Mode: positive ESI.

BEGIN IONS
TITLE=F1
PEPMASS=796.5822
184.0730 100
341.3042 10
425.6620 6
623.5170 6
653.5574 11
655.5662 87 C41H76NaO4+
656.5728 45 C37H80NNaO4P+
657.5855 7
793.4950 11
793.5455 8
794.4070 6
794.5533 10
794.6030 11
796.5880 43 C43H84NNaO8P+ (precursor)
END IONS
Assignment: Best ion formula, uncertain: C43H84NNaO8P+. Retention time: 586 s.

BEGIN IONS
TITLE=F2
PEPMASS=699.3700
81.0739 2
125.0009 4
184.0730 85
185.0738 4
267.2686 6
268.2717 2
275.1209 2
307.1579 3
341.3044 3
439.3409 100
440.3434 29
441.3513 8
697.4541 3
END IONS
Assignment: Tentative formulas, best first: C41H49F2N4O4+ 0.44. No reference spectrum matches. Retention time: 589 s.

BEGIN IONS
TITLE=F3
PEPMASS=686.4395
89.0565 2
125.0033 5
184.0738 100 C5H15NO4P+
185.0726 4
232.9954 2
478.3599 15 C29H51O3P+•
497.3920 3
498.3871 4
503.3206 2
612.6772 3
618.4047 4
619.3760 7 C35H56O7P+
624.3301 3
686.4423 39 C36H65NO9P+ (precursor)
END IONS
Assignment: Likely formula C36H64NO9P ([M+H]+, ion C36H65NO9P+). Retention time: 591 s.

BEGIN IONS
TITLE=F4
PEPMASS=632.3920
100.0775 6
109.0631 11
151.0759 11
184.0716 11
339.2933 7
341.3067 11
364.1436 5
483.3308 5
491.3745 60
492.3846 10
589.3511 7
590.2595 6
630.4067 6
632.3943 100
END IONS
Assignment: Precursor loses C2H8NO4P to 491.3745. Formula: undetermined. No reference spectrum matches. Retention time: 605 s.

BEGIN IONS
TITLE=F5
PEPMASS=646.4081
85.0280 8 C4H5O2+
165.0913 27 C10H13O2+
183.0970 7
184.0763 9 C12H10NO+
239.1281 17 C13H19O4+
341.3052 16 C21H41O3+
342.3120 7
391.3041 6
395.3161 17 C24H43O4+
505.3926 93
506.3891 21 C31H55O3P+•
507.3941 10
628.4075 7
646.4077 100 C33H61NO9P+ (precursor)
END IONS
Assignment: Composition C33H61NO9P+; not identified further. Retention time: 616 s.

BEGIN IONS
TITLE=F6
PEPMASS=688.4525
124.9996 5 C2H6O4P+
167.0615 2
184.0741 100 C5H15NO4P+
185.0770 8
503.3676 4
505.3906 4 C31H53O5+
544.4199 3
545.4402 2
628.3502 4
629.3510 3
674.4083 3
685.4185 4
686.4364 9
688.4559 57 C36H67NO9P+ (precursor)
END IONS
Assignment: Best ion formula, uncertain: C36H67NO9P+. A better scan would help confirm this. Retention time: 620 s.

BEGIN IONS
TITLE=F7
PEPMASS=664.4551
124.1106 3
124.9992 6 C2H6O4P+
155.0147 5
183.9704 4
184.0742 100 C5H15NO4P+
185.0782 12
239.2423 3
341.2995 4
481.3908 10 C29H53O5+
505.3819 4
506.4009 4
661.4116 5
662.4836 3
664.4543 38 C34H67NO9P+ (precursor)
END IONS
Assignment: Likely formula C34H66NO9P ([M+H]+, ion C34H67NO9P+). Retention time: 620 s.

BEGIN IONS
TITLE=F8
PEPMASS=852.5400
86.0987 3
125.0003 3
184.0735 100 C5H15NO4P+
185.0762 6
208.0013 5 C5H7NO6P+
353.1866 3
652.5394 3
671.4861 3
836.5217 3
848.5231 4
848.5698 6
849.5746 6
850.5428 12
852.5381 17 C46H79NO11P+ (precursor)
END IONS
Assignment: Best ion formula, uncertain: C46H79NO11P+. Class: Glycerophospholipids. Retention time: 625 s.

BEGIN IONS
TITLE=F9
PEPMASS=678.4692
124.9998 3
184.0732 100 C5H15NO4P+
185.0792 5
678.4695 88 C35H69NO9P+ (precursor)
END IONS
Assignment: Likely the lipid PC 27:1;O (C35H68NO9P, [M+H]+). Retention time: 631 s.

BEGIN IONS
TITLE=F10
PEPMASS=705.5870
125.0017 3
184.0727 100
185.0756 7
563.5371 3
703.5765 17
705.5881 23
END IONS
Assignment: Composition C39H82N2O6P+; not identified further. Retention time: 636 s.

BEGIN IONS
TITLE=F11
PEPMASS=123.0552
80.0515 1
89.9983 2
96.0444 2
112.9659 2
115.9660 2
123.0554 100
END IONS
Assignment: Best ion formula, uncertain: C6H7N2O+. Retention time: 645 s.

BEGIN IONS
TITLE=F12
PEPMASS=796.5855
146.9818 13
184.0744 89 C5H15NO4P+
185.0773 8
267.2658 6
358.3116 10 C24H40NO+
613.5146 7
651.4714 5
655.5640 85
656.5667 37
737.5160 9 C42H74O8P+
792.5758 9
793.5526 8
794.5862 15
796.5876 100 C45H83NO8P+ (precursor)
END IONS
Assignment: Composition C45H83NO8P+; not identified further. A better scan would help confirm this. Retention time: 652 s.

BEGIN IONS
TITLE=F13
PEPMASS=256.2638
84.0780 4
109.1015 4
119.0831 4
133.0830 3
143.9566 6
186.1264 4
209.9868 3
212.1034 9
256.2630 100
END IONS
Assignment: Best ion formula, uncertain: C16H34NO+. Retention time: 676 s.

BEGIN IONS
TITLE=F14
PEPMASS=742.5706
86.0967 2
124.9997 3
184.0732 100
185.0787 4
537.5267 2
599.5033 7
603.5348 13
604.5397 5
683.4999 5 C37H73NaO7P+
740.5236 2
742.5731 16 C40H82NNaO7P+ (precursor)
END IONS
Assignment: Best ion formula, uncertain: C40H82NNaO7P+. This ion alone may not settle the call. Retention time: 676 s.

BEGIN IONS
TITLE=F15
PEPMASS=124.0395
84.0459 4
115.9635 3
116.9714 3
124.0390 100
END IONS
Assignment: Best ion formula, uncertain: C6H6NO2+. A better scan would help confirm this. Retention time: 681 s.

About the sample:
Sample origin: Mus musculus
MS platform: Bruker impact HD (Q-TOF)
Study design: Maternal and fetal metabolites of pregnant mice at embryonic day 16.5 were profiled by LC-MS.
Time: embryonic day 16.5
Study: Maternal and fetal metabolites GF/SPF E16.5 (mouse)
